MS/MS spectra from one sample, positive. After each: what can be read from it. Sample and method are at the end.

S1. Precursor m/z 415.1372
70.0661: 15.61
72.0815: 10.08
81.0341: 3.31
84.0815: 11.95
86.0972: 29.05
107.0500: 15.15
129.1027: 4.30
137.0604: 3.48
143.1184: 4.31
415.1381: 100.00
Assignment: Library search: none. No formula scored well. By mass alone: 143.1184 C7H15N2O+, 129.1027 C6H13N2O+, 107.0500 C7H7O+, 86.0972 C5H12N+, 84.0815 C5H10N+, 81.0341 C5H5O+, 72.0815 C4H10N+. Possible markers: 86.0972 (leucine or isoleucine immonium), 84.0815 (lysine or pipecolate immonium). Eluted at 411 s.

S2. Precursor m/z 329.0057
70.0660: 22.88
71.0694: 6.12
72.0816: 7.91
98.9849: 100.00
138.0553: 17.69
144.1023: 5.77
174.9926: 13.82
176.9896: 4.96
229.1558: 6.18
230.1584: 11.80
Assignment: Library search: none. No formula scored well. By mass alone: 72.0816 C4H10N+, 70.0660 C4H8N+. Possible markers: 70.0660 (proline immonium). Eluted at 409 s.

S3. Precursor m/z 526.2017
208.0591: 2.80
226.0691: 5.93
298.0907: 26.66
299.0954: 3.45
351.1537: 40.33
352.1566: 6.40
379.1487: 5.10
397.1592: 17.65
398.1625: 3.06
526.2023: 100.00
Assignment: Tentative composition C21H33N3NaO11+. Estimated probability 0.53. Eluted at 410 s.
Peak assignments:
  526.2023 = precursor
  397.1592 = C16H26N2NaO8+
  379.1487 = C16H24N2NaO7+
  351.1537 = C15H24N2NaO6+
  208.0591 = C8H11NNaO4+

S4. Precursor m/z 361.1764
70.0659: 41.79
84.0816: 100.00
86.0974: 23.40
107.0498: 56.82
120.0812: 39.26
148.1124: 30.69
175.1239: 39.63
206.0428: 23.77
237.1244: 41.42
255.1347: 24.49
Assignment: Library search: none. Formula candidates: C19H25N2O5+, score 0.57. Top candidate: [M+H]+ of C19H24N2O5. Under C19H25N2O5+: peaks explained: 255.1347 C12H19N2O4+, 237.1244 C12H17N2O3+, 175.1239 C11H15N2+, 148.1124 C10H14N+, 120.0812 C8H10N+, 107.0498 C7H7O+, 86.0974 C5H12N+, 84.0816 C5H10N+, 70.0659 C4H8N+. Eluted at 409 s.

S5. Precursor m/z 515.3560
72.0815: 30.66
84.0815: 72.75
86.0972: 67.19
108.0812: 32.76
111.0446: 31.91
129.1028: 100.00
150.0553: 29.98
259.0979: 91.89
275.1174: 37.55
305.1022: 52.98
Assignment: Ion C24H47N6O6+, likely [M+H]+ of C24H46N6O6; structure open. Estimated probability 0.85. Eluted at 410 s.
Peak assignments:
  259.0979 = C15H15O4+
  150.0553 = C8H8NO2+
  129.1028 = C6H13N2O+
  111.0446 = C6H7O2+
  108.0812 = C7H10N+
  86.0972 = C5H12N+
  84.0815 = C5H10N+
  72.0815 = C4H10N+

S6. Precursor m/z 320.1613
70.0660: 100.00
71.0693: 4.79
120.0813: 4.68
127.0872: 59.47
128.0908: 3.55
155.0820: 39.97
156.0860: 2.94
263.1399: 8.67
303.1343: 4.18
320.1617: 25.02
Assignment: [M+H]+ of C16H21N3O4; probably Gly-Pro-Phe, NCC(=O)N1CCCC1C(=O)NC(Cc1ccccc1)C(=O)O or a near isomer. Likely class: Polypeptides. Estimated probability 0.78. Eluted at 408 s.
Possible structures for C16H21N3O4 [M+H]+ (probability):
  Gly-Pro-Phe, NCC(=O)N1CCCC1C(=O)NC(Cc1ccccc1)C(=O)O (78%)
  not listed (22%)
Peak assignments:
  320.1617 = precursor
  263.1399 = C14H19N2O3+ loss of C2H3NO
  155.0820 = C7H11N2O2+
  127.0872 = C6H11N2O+
  120.0813 = C8H10N+
  70.0660 = C4H8N+

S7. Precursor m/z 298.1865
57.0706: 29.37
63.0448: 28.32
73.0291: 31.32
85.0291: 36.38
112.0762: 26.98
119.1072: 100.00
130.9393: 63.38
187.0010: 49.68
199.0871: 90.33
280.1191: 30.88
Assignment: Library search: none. No formula scored well. By mass alone: 119.1072 C6H15O2+, 85.0291 C4H5O2+, 73.0291 C3H5O2+, 63.0448 C2H7O2+, 57.0706 C4H9+. Eluted at 411 s.

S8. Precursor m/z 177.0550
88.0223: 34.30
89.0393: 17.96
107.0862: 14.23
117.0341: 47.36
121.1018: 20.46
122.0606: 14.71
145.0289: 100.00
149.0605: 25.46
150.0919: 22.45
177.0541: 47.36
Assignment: Ion C10H9O3+, likely [M+H]+ of C10H8O3; structure open. Estimated probability 0.78. Eluted at 408 s.
Peak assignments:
  177.0541 = precursor
  149.0605 = C9H9O2+ loss of CO
  145.0289 = C9H5O2+ loss of CH4O
  117.0341 = C8H5O+ loss of C2H4O2
  89.0393 = C7H5+ loss of C3H4O3

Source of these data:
Sample origin: Cyrtopodium glutiniferum
Acquired on: Q Exactive Plus
Study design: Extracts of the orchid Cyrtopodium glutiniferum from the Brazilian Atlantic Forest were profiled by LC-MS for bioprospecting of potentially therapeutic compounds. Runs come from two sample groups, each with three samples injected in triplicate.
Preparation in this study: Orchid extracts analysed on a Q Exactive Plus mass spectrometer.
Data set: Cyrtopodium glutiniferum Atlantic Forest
